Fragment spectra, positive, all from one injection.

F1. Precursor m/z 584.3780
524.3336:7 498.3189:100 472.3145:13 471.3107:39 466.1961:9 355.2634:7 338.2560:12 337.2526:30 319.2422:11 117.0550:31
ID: C31H54NO9+; most likely C31H50O9 as [M+NH4]+. No structure assigned. Likely class: Steroids and steroid derivatives. Estimated probability 0.90. RT = 728 s.
Peak assignments: 498.3189: C27H46O8+•; 471.3107: C29H43O5+; 319.2422: C24H31+; 117.0550: C5H9O3+

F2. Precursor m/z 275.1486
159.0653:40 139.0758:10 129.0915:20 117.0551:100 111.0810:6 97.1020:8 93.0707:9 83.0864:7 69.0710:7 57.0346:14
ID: C13H23O6+; most likely C13H22O6 as [M+H]+. No structure assigned. Estimated probability 0.71. RT = 744 s.
Peak assignments: 159.0653: C7H11O4+; 139.0758: C8H11O2+; 129.0915: C7H13O2+; 117.0551: C5H9O3+; 111.0810: C7H11O+; 97.1020: C7H13+; 93.0707: C7H9+; 83.0864: C6H11+; 69.0710: C5H9+; 57.0346: C3H5O+

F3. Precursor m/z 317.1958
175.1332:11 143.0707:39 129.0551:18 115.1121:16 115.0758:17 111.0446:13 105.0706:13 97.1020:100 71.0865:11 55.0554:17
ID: Ion formula probably C16H29O6+. Estimated probability 0.79. RT = 741 s.
Peak assignments: 175.1332: C9H19O3+; 129.0551: C6H9O3+; 115.1121: C7H15O+; 115.0758: C6H11O2+; 111.0446: C6H7O2+; 105.0706: C8H9+; 97.1020: C7H13+; 71.0865: C5H11+; 55.0554: C4H7+

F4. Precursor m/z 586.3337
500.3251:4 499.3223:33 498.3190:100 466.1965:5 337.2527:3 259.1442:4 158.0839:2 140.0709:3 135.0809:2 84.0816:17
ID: Ion formula probably C31H49NNaO8+. This ion alone may not settle the call. Estimated probability 0.79. RT = 723 s.
Peak assignments: 498.3190: C28H45NNaO5+; 84.0816: C5H10N+

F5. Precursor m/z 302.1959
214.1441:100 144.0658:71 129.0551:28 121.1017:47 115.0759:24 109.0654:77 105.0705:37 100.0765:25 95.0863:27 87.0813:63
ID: Ion formula probably C15H28NO5+. Estimated probability 0.85. RT = 732 s.
Peak assignments: 214.1441: C11H20NO3+; 129.0551: C6H9O3+; 121.1017: C9H13+; 115.0759: C6H11O2+; 109.0654: C7H9O+; 105.0705: C8H9+; 95.0863: C7H11+; 87.0813: C5H11O+

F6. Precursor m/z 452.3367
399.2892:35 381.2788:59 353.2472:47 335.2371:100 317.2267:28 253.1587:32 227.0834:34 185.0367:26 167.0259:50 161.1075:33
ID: C26H46NO5+; most likely C26H42O5 as [M+NH4]+. No structure assigned. Likely class: Steroids and steroid derivatives. Estimated probability 0.74. RT = 700 s.
Peak assignments: 399.2892: C26H39O3+; 381.2788: C26H37O2+; 353.2472: C24H33O2+; 335.2371: C24H31O+
Structure candidates for C26H42O5 [M+NH4]+, most likely first: CCOC(=O)CCC(C)C1CCC2C3C(=O)CC4CC(O)CCC4(C)C3CC(O)C12C 20%; CCC1C(=O)C2C(CC(O)C3(C)C(C(C)CCC(=O)O)CCC23)C2(C)CCC(O)CC12 4%; other 76%

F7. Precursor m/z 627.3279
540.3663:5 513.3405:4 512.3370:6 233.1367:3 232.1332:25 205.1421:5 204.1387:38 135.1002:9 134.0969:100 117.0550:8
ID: By mass alone: 134.0969 C9H12N+, 117.0550 C5H9O3+. RT = 750 s

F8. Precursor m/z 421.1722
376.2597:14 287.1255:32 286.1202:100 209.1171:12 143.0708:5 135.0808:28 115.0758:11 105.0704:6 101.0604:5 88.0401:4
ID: By mass alone: 135.0808 C9H11O+, 115.0758 C6H11O2+, 105.0704 C8H9+, 101.0604 C5H9O2+. RT = 720 s

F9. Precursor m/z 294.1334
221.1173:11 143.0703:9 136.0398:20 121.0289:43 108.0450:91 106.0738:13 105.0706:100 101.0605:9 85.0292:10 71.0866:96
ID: C15H20NO5+; most likely C15H19NO5 as [M+H]+. No structure assigned. Estimated probability 0.89. RT = 696 s.
Peak assignments: 221.1173: C13H17O3+; 136.0398: C7H6NO2+; 121.0289: C7H5O2+; 108.0450: C6H6NO+; 105.0706: C8H9+; 101.0605: C5H9O2+; 85.0292: C4H5O2+; 71.0866: C5H11+

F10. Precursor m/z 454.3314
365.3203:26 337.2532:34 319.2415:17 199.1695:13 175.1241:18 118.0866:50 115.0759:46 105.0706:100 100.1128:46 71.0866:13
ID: Ion formula probably C29H44NO3+. Estimated probability 0.64. RT = 753 s.
Peak assignments: 365.3203: C27H41+; 337.2532: C24H33O+; 319.2415: C24H31+; 199.1695: C12H23O2+; 118.0866: C5H12NO2+; 115.0759: C6H11O2+; 105.0706: C8H9+; 100.1128: C6H14N+; 71.0866: C5H11+

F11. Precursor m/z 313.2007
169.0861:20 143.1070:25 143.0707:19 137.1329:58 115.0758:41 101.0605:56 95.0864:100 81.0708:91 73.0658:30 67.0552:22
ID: C17H29O5+; most likely C17H28O5 as [M+H]+. No structure assigned. Estimated probability 0.72. RT = 719 s.
Peak assignments: 169.0861: C9H13O3+; 143.1070: C8H15O2+; 137.1329: C10H17+; 115.0758: C6H11O2+; 101.0605: C5H9O2+; 95.0864: C7H11+; 81.0708: C6H9+; 73.0658: C4H9O+; 67.0552: C5H7+

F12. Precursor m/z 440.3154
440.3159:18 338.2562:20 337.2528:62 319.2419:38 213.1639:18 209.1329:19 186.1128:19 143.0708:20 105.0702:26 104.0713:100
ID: C28H42NO3+; most likely C28H45NO5 as [M+H-2H2O]+. No structure assigned. Likely class: Steroids and steroid derivatives. Estimated probability 0.82. RT = 694 s.
Peak assignments: 440.3159: C28H42NO3+ (precursor); 337.2528: C24H33O+; 319.2419: C24H31+; 213.1639: C16H21+; 209.1329: C16H17+; 186.1128: C9H16NO3+; 105.0702: C8H9+; 104.0713: C4H10NO2+

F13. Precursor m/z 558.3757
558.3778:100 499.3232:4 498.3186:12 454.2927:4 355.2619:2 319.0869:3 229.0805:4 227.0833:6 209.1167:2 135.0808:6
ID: C31H53NNaO6+; most likely C31H53NO6 as [M+Na]+. No structure assigned. Likely class: Steroids and steroid derivatives. This ion alone may not settle the call. Estimated probability 0.87. RT = 711 s.
Peak assignments: 558.3778: C31H53NNaO6+ (precursor); 498.3186: C28H45NNaO5+; 454.2927: C26H41NNaO4+; 355.2619: C22H36NaO2+; 135.0808: C9H11O+

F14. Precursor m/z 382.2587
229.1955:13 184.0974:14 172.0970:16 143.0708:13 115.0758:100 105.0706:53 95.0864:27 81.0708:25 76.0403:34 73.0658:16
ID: Ion formula probably C21H36NO5+. Estimated probability 0.89. RT = 709 s.
Peak assignments: 229.1955: C17H25+; 184.0974: C9H14NO3+; 172.0970: C8H14NO3+; 115.0758: C6H11O2+; 105.0706: C8H9+; 95.0864: C7H11+; 81.0708: C6H9+; 76.0403: C2H6NO2+; 73.0658: C4H9O+
Structure candidates for C21H32O5 [M+NH4]+, most likely first: C=C1CCC2C(C)(CO)C(O)CCC2(C)C1CC=C1C(=O)OCC1OC 19%; C=C1CCC2C(C)(CO)C(O)CCC2(C)C1CC(OC)C1=CCOC1=O 8%; C=C1CCC2C(C)(CCC(C)(O)C2(C)CO)C1CC=C1C(=O)OCC1O 7%; C=C1C(C)CC2C(C)(CO)C(O)CCC2(C)C1CC=C1C(=O)OCC1O 5%; other 61%

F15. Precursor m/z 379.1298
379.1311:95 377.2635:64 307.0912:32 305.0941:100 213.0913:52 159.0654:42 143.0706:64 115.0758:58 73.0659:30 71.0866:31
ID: By mass alone: 115.0758 C6H11O2+. RT = 718 s

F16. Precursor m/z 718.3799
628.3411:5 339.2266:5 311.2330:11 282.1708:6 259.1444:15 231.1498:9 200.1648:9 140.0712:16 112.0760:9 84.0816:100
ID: By mass alone: 140.0712 C7H10NO2+, 112.0760 C6H10NO+, 84.0816 C5H10N+. Possible markers: 84.0816 (lysine or pipecolate immonium). RT = 727 s

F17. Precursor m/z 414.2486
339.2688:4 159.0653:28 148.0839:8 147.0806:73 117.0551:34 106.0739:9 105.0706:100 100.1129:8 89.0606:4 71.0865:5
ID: Ion formula probably C21H36NO7+. This ion alone may not settle the call. Estimated probability 0.69. RT = 766 s.
Peak assignments: 159.0653: C7H11O4+; 147.0806: C10H11O+; 117.0551: C5H9O3+; 105.0706: C8H9+; 100.1129: C6H14N+; 71.0865: C5H11+

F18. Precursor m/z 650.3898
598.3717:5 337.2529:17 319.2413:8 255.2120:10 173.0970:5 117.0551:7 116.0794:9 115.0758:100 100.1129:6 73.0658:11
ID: Ion formula probably C35H56NO10+. Estimated probability 0.67. RT = 767 s.
Peak assignments: 337.2529: C24H33O+; 319.2413: C24H31+; 255.2120: C19H27+; 173.0970: C12H13O+; 117.0551: C5H9O3+; 115.0758: C6H11O2+; 73.0658: C4H9O+

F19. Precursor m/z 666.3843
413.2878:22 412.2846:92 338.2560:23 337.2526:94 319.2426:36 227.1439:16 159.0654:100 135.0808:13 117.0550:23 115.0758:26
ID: By mass alone: 135.0808 C9H11O+, 117.0550 C5H9O3+, 115.0758 C6H11O2+. RT = 696 s

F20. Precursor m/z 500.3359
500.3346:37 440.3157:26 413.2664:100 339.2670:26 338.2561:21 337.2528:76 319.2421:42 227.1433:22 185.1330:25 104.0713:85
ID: Ion formula probably C30H46NO5+. This ion alone may not settle the call. Estimated probability 0.71. RT = 695 s.
Peak assignments: 500.3346: C30H46NO5+ (precursor); 440.3157: C28H42NO3+; 337.2528: C24H33O+; 319.2421: C24H31+; 227.1433: C16H19O+; 185.1330: C14H17+; 104.0713: C4H10NO2+

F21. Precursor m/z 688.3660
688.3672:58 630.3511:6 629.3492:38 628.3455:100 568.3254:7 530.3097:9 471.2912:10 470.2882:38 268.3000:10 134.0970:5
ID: Precursor loses C2H4O2 to 628.3455. By mass alone: 134.0970 C9H12N+. RT = 695 s

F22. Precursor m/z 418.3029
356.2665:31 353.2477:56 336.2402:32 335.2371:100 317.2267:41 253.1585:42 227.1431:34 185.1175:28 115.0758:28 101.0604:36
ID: By mass alone: 115.0758 C6H11O2+, 101.0604 C5H9O2+. RT = 701 s

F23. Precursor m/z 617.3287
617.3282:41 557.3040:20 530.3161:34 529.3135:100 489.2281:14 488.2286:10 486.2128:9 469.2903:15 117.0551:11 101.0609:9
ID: By mass alone: 117.0551 C5H9O3+. RT = 740 s

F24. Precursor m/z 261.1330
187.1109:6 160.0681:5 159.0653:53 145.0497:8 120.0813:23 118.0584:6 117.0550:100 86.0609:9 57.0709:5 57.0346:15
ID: By mass alone: 120.0813 C8H10N+, 117.0550 C5H9O3+, 86.0609 C4H8NO+. Possible markers: 120.0813 (phenylalanine immonium). Ranked ion formulas (unconfirmed): C12H21O6+ (score 0.29, explains 59%). RT = 734 s

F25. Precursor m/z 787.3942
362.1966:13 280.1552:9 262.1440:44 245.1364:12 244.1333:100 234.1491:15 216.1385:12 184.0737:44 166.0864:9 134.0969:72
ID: By mass alone: 134.0969 C9H12N+. RT = 726 s

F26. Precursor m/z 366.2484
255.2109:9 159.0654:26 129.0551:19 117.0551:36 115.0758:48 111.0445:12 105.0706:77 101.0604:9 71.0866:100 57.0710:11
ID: C17H36NO7+; most likely C17H32O7 as [M+NH4]+. No structure assigned. Estimated probability 0.90. RT = 746 s.
Peak assignments: 159.0654: C7H11O4+; 129.0551: C6H9O3+; 117.0551: C5H9O3+; 115.0758: C6H11O2+; 111.0445: C6H7O2+; 105.0706: C8H9+; 101.0604: C5H9O2+; 71.0866: C5H11+; 57.0710: C4H9+

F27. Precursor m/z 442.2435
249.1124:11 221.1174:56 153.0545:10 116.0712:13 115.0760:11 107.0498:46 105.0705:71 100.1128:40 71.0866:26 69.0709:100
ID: Ion formula probably C22H36NO8+. Estimated probability 0.68. RT = 756 s.
Peak assignments: 249.1124: C14H17O4+; 221.1174: C13H17O3+; 153.0545: C8H9O3+; 115.0760: C6H11O2+; 107.0498: C7H7O+; 105.0705: C8H9+; 71.0866: C5H11+; 69.0709: C5H9+

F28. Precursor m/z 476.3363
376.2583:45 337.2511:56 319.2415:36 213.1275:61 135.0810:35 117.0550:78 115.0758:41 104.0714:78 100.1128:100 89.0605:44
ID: Ion formula probably C28H46NO5+. Likely class: Steroids and steroid derivatives. Estimated probability 0.57. RT = 699 s.
Peak assignments: 213.1275: C15H17O+; 135.0810: C9H11O+; 117.0550: C5H9O3+; 115.0758: C6H11O2+; 104.0714: C4H10NO2+; 100.1128: C6H14N+
Structure candidates for C28H47NO6 [M+H-H2O]+, most likely first: CCOC(=O)CNC(=O)CCC(C)C1CCC2C3C(O)CC4CC(O)CCC4(C)C3CC(O)C12C 20%; other 80%

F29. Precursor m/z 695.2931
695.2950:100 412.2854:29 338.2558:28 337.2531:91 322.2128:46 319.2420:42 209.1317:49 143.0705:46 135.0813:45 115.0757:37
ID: By mass alone: 135.0813 C9H11O+, 115.0757 C6H11O2+. RT = 745 s

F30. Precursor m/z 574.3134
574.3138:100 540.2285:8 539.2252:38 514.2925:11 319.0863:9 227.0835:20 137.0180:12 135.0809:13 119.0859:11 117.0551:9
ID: C30H49KNO7+; most likely C30H49NO7 as [M+K]+. No structure assigned. This ion alone may not settle the call. Estimated probability 0.73. RT = 695 s.
Peak assignments: 574.3138: C30H49KNO7+ (precursor); 514.2925: C28H45KNO5+; 227.0835: C13H16KO+; 135.0809: C9H11O+; 119.0859: C9H11+; 117.0551: C5H9O3+

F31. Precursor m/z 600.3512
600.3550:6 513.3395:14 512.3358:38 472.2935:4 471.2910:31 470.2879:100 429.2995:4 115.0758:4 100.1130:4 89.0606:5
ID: Ion formula probably C32H51NNaO8+. This ion alone may not settle the call. Estimated probability 0.72. RT = 763 s.
Peak assignments: 600.3550: C32H51NNaO8+ (precursor); 512.3358: C29H47NNaO5+; 470.2879: C26H41NNaO5+; 115.0758: C6H11O2+

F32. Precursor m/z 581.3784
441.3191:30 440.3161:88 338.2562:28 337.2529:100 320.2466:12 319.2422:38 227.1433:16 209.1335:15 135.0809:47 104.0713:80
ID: Ion formula probably C31H53N2O8+. Estimated probability 0.80. RT = 724 s.
Peak assignments: 440.3161: C28H42NO3+; 319.2422: C24H31+; 227.1433: C16H19O+; 209.1335: C16H17+; 135.0809: C9H11O+; 104.0713: C4H10NO2+

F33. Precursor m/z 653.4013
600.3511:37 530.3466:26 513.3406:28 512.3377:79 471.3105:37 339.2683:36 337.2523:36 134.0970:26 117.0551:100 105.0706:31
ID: By mass alone: 134.0970 C9H12N+, 117.0551 C5H9O3+, 105.0706 C8H9+. RT = 761 s

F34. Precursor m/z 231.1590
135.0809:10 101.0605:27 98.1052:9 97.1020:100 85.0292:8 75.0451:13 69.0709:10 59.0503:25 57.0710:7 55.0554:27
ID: C12H23O4+; most likely C12H22O4 as [M+H]+. No structure assigned. Estimated probability 0.78. RT = 711 s.
Peak assignments: 135.0809: C9H11O+; 101.0605: C5H9O2+; 97.1020: C7H13+; 85.0292: C4H5O2+; 75.0451: C3H7O2+; 69.0709: C5H9+; 59.0503: C3H7O+; 57.0710: C4H9+; 55.0554: C4H7+

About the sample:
Organism or sample type: Fusarium fujikuroi
Instrument: Q Exactive
Study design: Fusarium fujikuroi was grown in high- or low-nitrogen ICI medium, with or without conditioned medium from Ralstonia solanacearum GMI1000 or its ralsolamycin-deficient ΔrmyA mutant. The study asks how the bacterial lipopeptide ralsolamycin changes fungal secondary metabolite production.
This injection: material: culture extract; treatment: unconditioned medium control; medium: high-nitrogen ICI medium (60 mM NH4NO3)
Title: Fusarium
MassIVE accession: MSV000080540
